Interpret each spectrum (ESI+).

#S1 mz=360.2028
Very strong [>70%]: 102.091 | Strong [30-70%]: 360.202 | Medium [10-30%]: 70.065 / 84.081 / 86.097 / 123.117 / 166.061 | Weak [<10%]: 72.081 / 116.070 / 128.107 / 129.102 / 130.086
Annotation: Ion C17H30NO7+, likely [M+H]+ of C17H29NO7; structure open. RT = 1.2 min.
Ranked candidates for C17H29NO7 [M+H]+: CC1(C)CC(OC(=O)CC(CC(=O)O)C(=O)O)CC(C)(C)N1CCO (in silico) 13% | none of these 87%

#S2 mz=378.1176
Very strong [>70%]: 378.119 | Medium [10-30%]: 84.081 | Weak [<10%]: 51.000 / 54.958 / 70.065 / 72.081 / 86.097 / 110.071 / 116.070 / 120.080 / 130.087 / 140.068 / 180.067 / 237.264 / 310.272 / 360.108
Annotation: Precursor loses H2O to 360.108. By mass alone: 116.070 C5H10NO2+, 84.081 C5H10N+, 70.065 C4H8N+. RT = 1.2 min

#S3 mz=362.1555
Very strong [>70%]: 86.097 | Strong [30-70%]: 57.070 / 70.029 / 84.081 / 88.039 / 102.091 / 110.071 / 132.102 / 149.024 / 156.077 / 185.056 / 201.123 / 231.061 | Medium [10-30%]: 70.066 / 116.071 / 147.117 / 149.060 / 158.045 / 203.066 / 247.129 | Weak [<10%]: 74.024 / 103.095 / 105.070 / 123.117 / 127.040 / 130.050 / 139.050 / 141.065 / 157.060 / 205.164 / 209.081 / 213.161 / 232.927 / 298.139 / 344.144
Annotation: Ion C14H24N3O8+, likely [M+H]+ of C14H23N3O8; structure open. A better scan would help confirm this. RT = 1.2 min.
Ranked candidates for C14H23N3O8 [M+H]+: Asp-Asp-Leu, CC(C)CC(NC(=O)C(CC(=O)O)NC(=O)C(N)CC(=O)O)C(=O)O 10% | Asp-Asp-Ile, CCC(C)C(NC(=O)C(CC(=O)O)NC(=O)C(N)CC(=O)O)C(=O)O 10% | none of these 80%

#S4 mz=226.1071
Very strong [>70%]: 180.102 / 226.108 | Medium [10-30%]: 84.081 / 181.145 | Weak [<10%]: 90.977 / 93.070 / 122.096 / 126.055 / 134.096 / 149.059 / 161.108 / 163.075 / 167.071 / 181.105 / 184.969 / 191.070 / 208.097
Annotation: Precursor loses CH2O2 to 180.102. Fragment formulas: 180.102 C10H14NO2+, 84.081 C5H10N+. Ion C11H16NO4+, likely [M+H]+ of C11H15NO4; structure open. RT = 1.3 min

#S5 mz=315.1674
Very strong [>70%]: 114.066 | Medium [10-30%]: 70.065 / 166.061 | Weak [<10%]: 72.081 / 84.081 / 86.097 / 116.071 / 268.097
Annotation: By mass alone: 86.097 C5H12N+, 84.081 C5H10N+, 70.065 C4H8N+. Formula candidates: C13H23N4O5+ 0.34. RT = 1.3 min

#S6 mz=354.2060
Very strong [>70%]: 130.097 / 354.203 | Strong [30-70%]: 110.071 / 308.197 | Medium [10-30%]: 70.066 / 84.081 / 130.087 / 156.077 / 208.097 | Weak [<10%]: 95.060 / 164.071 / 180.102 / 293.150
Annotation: By mass alone: 130.097 C5H12N3O+, 110.071 C5H8N3+, 84.081 C5H10N+. RT = 1.3 min

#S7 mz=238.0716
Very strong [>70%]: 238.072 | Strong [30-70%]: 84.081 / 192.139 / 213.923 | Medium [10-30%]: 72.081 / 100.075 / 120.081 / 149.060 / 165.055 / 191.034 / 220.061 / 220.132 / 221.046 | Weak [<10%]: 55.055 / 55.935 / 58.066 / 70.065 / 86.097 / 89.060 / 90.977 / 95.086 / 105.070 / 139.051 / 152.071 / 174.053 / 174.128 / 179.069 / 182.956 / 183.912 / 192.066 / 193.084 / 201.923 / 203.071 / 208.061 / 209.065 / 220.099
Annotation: Precursor loses NH3 to 221.046, H2O to 220.061, CH2O to 208.061, CH2O2 to 192.066. Tentative composition C11H12NO5+. RT = 1.3 min

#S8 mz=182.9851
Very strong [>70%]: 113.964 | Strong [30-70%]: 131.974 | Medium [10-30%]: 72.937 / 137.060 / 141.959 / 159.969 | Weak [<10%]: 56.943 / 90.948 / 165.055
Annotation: Likely inorganic or metal-containing ion. RT = 1.3 min

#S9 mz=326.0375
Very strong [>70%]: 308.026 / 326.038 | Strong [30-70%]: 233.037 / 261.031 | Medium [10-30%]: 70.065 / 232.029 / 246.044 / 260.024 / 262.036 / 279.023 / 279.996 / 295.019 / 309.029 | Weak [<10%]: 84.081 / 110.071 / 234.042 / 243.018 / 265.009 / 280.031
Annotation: Precursor loses H2O to 308.026, C2H6O to 279.996. Peaks explained: 308.026 C11H10N5O2S2+, 260.024 C10H6N5O2S+, 246.044 C10H8N5OS+, 232.029 C9H6N5OS+. [M+H]+ of C11H11N5O3S2, probably Urothion, CSc1c(C(O)CO)sc2nc3nc(N)[nH]c(=O)c3nc12. Class: Pteridines and derivatives. RT = 1.3 min.
Ranked candidates for C11H11N5O3S2 [M+H]+: Urothion, CSc1c(C(O)CO)sc2nc3nc(N)[nH]c(=O)c3nc12 77% | none of these 23%

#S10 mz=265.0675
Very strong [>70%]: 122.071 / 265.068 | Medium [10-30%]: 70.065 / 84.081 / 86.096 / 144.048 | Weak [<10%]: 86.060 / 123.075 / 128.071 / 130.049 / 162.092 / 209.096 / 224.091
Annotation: Unassigned. RT = 1.4 min

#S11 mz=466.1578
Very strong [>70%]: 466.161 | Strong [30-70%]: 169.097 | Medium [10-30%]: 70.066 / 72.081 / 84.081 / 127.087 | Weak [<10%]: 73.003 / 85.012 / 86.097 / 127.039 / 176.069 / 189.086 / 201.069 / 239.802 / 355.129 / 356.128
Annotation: By mass alone: 127.087 C6H11N2O+, 72.081 C4H10N+, 70.066 C4H8N+. Formula candidates: C22H23F3N3O5+ 0.10. RT = 1.4 min

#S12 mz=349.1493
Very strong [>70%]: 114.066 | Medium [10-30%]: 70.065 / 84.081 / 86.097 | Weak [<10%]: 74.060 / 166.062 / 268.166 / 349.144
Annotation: By mass alone: 86.097 C5H12N+, 84.081 C5H10N+, 70.065 C4H8N+. RT = 1.4 min

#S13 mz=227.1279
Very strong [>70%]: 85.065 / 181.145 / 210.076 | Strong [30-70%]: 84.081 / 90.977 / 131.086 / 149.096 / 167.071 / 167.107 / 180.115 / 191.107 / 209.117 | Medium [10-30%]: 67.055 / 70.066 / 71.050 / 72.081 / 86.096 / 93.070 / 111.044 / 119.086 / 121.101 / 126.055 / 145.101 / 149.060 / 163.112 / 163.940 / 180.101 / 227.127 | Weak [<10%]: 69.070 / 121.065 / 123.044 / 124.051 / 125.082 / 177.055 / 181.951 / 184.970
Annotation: Precursor loses H2O to 209.117, 2 H2O to 191.107, C2H4O2 to 167.107, CH2O2 + H2O to 163.112. By mass alone: 149.096 C10H13O+, 85.065 C5H9O+, 84.081 C5H10N+. RT = 1.4 min

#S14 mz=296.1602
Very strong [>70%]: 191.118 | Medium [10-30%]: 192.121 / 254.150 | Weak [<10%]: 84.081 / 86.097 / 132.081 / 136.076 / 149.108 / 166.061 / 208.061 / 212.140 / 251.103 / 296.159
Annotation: Precursor loses C2H2O to 254.150. Tentative composition C14H22N3O4+. RT = 1.4 min.
Ranked candidates for C14H18N2O4 [M+NH4]+: 2-(2-acetamidopropanoylamino)-3-phenylpropanoic acid, CC(=O)NC(C)C(=O)NC(Cc1ccccc1)C(=O)O 15% | none of these 85%

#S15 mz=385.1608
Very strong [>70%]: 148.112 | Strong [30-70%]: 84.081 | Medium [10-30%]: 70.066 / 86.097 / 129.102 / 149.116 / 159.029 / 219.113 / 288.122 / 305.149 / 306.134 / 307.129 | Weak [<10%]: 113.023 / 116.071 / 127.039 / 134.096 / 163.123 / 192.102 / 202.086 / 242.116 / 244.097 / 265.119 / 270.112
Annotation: By mass alone: 148.112 C10H14N+, 84.081 C5H10N+, 70.066 C4H8N+. Formula candidates: C17H25N2O8+ 0.39. RT = 1.4 min

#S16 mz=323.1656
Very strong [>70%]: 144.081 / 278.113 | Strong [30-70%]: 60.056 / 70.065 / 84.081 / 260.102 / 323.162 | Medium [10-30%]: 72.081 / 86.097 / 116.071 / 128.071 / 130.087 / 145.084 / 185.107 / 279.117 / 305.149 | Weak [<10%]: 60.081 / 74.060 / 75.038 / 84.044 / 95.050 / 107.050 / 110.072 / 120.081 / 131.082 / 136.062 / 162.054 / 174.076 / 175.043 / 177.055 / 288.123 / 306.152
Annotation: By mass alone: 86.097 C5H12N+, 84.081 C5H10N+, 70.065 C4H8N+. RT = 1.4 min

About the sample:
Organism or sample type: Mus musculus
Instrument: Q Exactive
Study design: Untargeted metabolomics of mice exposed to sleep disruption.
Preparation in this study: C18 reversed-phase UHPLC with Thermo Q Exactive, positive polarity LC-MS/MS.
Treatment: sleep disruption (group not specified)
Strain: C57BL/6N
Method: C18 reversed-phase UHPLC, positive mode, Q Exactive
Study: ONR MouseStudy
Tags: Sleep disruption
